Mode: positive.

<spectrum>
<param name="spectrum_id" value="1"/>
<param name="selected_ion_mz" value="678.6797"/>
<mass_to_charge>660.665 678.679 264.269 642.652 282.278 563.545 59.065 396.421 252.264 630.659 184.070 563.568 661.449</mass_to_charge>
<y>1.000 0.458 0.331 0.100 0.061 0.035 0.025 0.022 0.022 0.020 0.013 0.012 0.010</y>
<label>"C44H86NO2+ (loss of H2O)" "precursor" "C18H34N+" "C44H84NO+ (loss of 2 H2O)" "" "" "" "" "" "" "" "" ""</label>
</spectrum>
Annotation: A weak lead: Cer 44:1;O2, C44H87NO3, [M+H]+. (p = 0.57). tR 8.8 min.

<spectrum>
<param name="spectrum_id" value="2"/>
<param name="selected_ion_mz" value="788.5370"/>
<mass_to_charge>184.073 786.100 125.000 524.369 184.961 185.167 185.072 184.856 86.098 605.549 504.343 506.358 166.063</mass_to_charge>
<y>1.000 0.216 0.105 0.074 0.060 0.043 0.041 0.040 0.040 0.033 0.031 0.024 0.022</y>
<label>"C5H15NO4P+" "" "C2H6O4P+" "C26H55NO7P+" "" "" "" "" "" "" "" "" ""</label>
</spectrum>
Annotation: Probably PS 36:2, C42H78NO10P, as [M+H]+. (p = 0.81). tR 7.5 min.

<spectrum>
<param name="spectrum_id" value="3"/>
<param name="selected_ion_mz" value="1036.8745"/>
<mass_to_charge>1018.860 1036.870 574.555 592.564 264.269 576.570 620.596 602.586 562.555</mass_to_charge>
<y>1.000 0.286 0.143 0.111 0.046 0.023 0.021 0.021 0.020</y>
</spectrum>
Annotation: C62H118NO10+; most likely C62H117NO10 as [M+H]+. No structure assigned. tR 9.5 min.

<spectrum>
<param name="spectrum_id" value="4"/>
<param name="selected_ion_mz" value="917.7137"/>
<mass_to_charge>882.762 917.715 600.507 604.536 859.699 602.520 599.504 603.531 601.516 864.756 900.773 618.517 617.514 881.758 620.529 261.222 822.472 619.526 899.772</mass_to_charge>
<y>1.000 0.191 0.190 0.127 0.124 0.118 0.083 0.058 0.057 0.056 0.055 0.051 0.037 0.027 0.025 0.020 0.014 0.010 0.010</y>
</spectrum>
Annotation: Ion formula probably C57H98NaO7+. This ion alone may not settle the call. tR 9.3 min.

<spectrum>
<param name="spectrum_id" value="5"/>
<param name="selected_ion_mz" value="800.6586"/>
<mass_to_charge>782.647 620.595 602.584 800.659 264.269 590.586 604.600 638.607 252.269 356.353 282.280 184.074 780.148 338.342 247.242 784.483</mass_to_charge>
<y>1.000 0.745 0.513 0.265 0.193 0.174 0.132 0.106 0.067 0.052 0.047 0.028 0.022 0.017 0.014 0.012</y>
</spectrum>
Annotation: Ion formula probably C46H90NO9+. This ion alone may not settle the call. tR 7.7 min.

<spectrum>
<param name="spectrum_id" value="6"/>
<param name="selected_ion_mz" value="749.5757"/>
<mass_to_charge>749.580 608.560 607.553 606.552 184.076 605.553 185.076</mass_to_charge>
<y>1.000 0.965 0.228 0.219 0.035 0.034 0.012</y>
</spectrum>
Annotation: Losses from the precursor: C2H8NO4P to 608.560. Tentative formulas, best first: C40H82N2O8P+, score 0.10. tR 7.4 min.

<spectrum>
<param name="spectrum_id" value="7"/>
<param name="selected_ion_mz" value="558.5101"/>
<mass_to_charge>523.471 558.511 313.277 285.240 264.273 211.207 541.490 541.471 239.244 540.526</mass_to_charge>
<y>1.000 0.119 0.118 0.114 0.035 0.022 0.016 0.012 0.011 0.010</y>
<label>"C33H63O4+ (loss of H2O + NH3)" "precursor" "" "" "" "" "" "" "" ""</label>
</spectrum>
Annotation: Ion formula probably C33H68NO5+. tR 7.3 min.

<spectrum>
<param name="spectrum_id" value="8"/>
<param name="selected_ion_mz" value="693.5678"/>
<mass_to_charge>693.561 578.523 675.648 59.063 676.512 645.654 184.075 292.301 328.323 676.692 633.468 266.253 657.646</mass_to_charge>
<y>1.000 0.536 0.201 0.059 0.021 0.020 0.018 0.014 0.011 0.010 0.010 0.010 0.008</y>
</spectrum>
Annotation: Reads as inorganic or metal-containing ion. (p = 0.80). tR 8.0 min.

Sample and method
Species: Mus musculus
Enos background: +/+
Material: sciatic nerve
Genotype: db/db
Health: diabetic
Study: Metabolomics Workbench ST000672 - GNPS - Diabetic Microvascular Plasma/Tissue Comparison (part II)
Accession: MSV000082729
